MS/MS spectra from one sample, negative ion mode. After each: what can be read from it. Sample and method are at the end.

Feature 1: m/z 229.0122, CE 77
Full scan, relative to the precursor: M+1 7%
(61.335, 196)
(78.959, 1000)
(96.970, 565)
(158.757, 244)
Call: Tentatively Ribose-5-phosphate, O=CC(O)C(O)C(O)COP(=O)(O)O (C5H11O8P, [M-H]-). Confidence 0.53. Observed at 736 s.
Peak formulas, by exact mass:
  96.970: H2O4P-
  78.959: O3P-
Candidates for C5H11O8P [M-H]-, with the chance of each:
  0.53 Ribose-5-phosphate, O=CC(O)C(O)C(O)COP(=O)(O)O
  0.08 Ribose 5-phosphate, O=P(O)(O)OCC1OC(O)C(O)C1O
  0.06 ribose 1-phosphate, O=P(O)(O)OC1OC(CO)C(O)C1O
  0.33 other

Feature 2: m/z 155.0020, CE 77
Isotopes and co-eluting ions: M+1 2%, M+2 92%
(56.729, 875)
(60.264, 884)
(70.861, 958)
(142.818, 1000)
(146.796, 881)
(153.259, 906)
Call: Best ion formula, uncertain: C3H7O5S-. A better scan would help confirm this. Much of the strong signal is not assigned to this ion. Observed at 732 s.

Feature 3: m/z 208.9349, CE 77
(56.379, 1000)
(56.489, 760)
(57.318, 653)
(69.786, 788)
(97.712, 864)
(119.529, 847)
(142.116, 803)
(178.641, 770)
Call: Best ion formula, uncertain: C2H6ClO5S2-. This ion alone may not settle the call. Much of the strong signal is not assigned to this ion. Observed at 729 s.

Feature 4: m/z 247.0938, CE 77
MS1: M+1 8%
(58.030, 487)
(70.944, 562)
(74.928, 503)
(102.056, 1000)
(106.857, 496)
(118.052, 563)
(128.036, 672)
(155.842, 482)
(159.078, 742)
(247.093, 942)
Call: Best ion formula, uncertain: C9H15N2O6-. Likely class: Carboxylic acids and derivatives. Confidence 0.83. Observed at 736 s.
Peak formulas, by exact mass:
  247.093: C9H15N2O6- (precursor)
  159.078: C6H11N2O3-
  128.036: C5H6NO3-
  118.052: C4H8NO3-
  102.056: C4H8NO2-
  58.030: C2H4NO-

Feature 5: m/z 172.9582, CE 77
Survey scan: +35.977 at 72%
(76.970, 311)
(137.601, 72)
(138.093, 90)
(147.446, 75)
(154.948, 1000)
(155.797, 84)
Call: Best ion formula, uncertain: C2H5O5S2-. A better scan would help confirm this. Confidence 0.87. Observed at 733 s.
Peak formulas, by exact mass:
  154.948: C2H3O4S2-
  76.970: CHO2S-

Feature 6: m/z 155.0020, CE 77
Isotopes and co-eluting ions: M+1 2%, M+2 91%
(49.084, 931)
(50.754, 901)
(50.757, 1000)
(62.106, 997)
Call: Best ion formula, uncertain: C3H7O5S-. A better scan would help confirm this. Observed at 728 s.

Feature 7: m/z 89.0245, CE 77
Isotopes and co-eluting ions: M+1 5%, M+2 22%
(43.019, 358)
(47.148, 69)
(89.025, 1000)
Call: Ion formula C3H5O3-; adduct and structure open. A better scan would help confirm this. Confidence 0.98. Observed at 731 s.
Peak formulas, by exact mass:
  89.025: C3H5O3- (precursor)
  43.019: C2H3O-

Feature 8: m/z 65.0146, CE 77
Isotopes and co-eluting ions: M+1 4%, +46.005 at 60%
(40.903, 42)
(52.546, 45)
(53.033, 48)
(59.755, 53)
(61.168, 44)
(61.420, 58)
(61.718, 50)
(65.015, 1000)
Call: Ion formula C3HN2-; adduct and structure open. This ion alone may not settle the call. Observed at 728 s.

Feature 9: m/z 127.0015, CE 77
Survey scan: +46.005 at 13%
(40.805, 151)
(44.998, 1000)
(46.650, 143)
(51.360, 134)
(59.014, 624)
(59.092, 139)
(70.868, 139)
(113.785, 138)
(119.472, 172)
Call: Reads as salt cluster ion (C3H4O4Na-). Confidence 0.97. Observed at 735 s.

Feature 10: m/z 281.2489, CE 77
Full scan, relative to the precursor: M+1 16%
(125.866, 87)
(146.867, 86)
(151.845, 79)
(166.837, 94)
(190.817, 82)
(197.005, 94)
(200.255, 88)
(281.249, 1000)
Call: Best ion formula, uncertain: C18H33O2-. Observed at 734 s.

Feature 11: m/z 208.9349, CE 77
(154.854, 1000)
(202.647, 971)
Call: Best ion formula, uncertain: C2H6ClO5S2-. This ion alone may not settle the call. Much of the strong signal is not assigned to this ion. Observed at 732 s.

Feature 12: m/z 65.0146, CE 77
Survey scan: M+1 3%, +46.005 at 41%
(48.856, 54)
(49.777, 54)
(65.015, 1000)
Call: Ion formula C3HN2-; adduct and structure open. A better scan would help confirm this. Observed at 735 s.

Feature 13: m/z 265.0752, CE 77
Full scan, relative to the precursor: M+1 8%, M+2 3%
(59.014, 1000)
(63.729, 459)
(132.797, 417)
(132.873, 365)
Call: Best ion formula, uncertain: C10H17O6S-. A better scan would help confirm this. Much of the strong signal is not assigned to this ion. Observed at 729 s.

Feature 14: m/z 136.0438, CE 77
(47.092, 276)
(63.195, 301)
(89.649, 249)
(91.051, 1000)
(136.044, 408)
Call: Best ion formula, uncertain: C4H10NO2S-. A better scan would help confirm this. The spectrum may be mixed. Observed at 736 s.

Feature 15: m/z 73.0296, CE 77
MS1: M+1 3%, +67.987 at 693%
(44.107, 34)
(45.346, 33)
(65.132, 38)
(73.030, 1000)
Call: Best ion formula, uncertain: C3H5O2-. A better scan would help confirm this. Observed at 733 s.

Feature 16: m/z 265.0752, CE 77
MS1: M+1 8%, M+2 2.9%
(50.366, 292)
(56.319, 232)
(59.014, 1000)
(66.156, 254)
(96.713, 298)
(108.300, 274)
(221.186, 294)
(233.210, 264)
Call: Best ion formula, uncertain: C10H17O6S-. Much of the strong signal is not assigned to this ion. Observed at 732 s.

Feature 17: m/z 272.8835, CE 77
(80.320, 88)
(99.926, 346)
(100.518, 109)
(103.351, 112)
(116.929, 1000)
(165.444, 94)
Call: Reads as inorganic or metal-containing ion. A better scan would help confirm this. Confidence 0.78. Observed at 734 s.

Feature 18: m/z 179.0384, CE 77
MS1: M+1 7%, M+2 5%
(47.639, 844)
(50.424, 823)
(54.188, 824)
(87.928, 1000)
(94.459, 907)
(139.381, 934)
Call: Reads as inorganic or metal-containing ion. A better scan would help confirm this. Confidence 0.78. Observed at 734 s.

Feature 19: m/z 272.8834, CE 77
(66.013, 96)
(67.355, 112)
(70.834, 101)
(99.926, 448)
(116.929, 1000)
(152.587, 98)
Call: Reads as inorganic or metal-containing ion. A better scan would help confirm this. Confidence 0.78. Observed at 731 s.

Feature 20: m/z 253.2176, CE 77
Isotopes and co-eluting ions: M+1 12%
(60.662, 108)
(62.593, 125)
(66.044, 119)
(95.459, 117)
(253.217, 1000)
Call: Ion formula C16H29O2-; adduct and structure open. A better scan would help confirm this. Observed at 729 s.

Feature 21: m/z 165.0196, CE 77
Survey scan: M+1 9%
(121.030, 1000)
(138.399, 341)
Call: Likely formula C8H6O4 ([M-H]-, ion C8H5O4-). A better scan would help confirm this. Confidence 0.92. Observed at 736 s.
Peak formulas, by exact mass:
  121.030: C7H5O2-

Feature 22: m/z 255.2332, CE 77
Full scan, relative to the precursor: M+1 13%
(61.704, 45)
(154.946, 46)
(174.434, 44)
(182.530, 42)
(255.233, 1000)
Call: Ion formula C16H31O2-; adduct and structure open. A better scan would help confirm this. Observed at 730 s.

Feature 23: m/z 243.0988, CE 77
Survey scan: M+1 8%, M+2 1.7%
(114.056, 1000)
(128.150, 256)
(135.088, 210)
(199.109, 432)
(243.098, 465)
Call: Likely formula C10H16N2O5 ([M-H]-, ion C10H15N2O5-). Likely class: Carboxylic acids and derivatives. Confidence 0.88. Observed at 731 s.
Peak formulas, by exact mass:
  243.098: C10H15N2O5- (precursor)
  199.109: C9H15N2O3-
  114.056: C5H8NO2-
Candidates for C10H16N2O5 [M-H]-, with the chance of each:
  0.30 Glu-Pro, NC(CCC(=O)O)C(=O)N1CCCC1C(=O)O
  0.09 gamma-Glutamylproline, NC(CCC(=O)N1CCCC1C(=O)O)C(=O)O
  0.61 other

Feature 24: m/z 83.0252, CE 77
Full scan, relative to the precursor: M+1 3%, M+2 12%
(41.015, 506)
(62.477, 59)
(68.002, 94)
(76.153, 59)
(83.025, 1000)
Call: Likely formula C3H4N2O ([M-H]-, ion C3H3N2O-). Confidence 0.99. Observed at 735 s.
Peak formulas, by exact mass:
  83.025: C3H3N2O- (precursor)
  68.002: C2N2O-•
Candidates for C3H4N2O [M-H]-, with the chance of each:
  0.39 N-cyanoacetamide, CC(=O)NC#N
  0.61 other

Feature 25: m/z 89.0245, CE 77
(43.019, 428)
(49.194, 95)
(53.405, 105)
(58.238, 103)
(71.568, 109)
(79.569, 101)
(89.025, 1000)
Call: Ion formula C3H5O3-; adduct and structure open. A better scan would help confirm this. Observed at 735 s.

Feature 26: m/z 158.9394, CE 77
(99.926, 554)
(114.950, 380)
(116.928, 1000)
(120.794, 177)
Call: Reads as metal adduct ion. Confidence 0.82. Observed at 732 s.

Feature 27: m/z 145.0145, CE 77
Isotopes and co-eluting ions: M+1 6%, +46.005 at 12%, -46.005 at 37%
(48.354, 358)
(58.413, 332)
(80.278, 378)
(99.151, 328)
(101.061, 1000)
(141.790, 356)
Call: Ion formula C5H5O5-; adduct and structure open. A better scan would help confirm this. Much of the strong signal is not assigned to this ion. Observed at 730 s.

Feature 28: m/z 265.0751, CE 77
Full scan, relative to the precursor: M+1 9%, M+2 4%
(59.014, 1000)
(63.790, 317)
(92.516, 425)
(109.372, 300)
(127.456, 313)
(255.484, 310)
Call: Best ion formula, uncertain: C10H17O6S-. A better scan would help confirm this. Much of the strong signal is not assigned to this ion. Observed at 736 s.

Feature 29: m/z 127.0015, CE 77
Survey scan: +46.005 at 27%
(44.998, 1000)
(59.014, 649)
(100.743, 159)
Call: Reads as salt cluster ion (C3H4O4Na-). Confidence 0.97. Observed at 728 s.

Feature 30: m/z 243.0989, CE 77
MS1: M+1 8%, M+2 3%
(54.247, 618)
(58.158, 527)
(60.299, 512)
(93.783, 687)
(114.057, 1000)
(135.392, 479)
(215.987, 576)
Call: Ion formula C10H15N2O5-; adduct and structure open. A better scan would help confirm this. Much of the strong signal is not assigned to this ion. Observed at 734 s.

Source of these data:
Acquired on: Thermo Orbitrap Exploris 240
Sample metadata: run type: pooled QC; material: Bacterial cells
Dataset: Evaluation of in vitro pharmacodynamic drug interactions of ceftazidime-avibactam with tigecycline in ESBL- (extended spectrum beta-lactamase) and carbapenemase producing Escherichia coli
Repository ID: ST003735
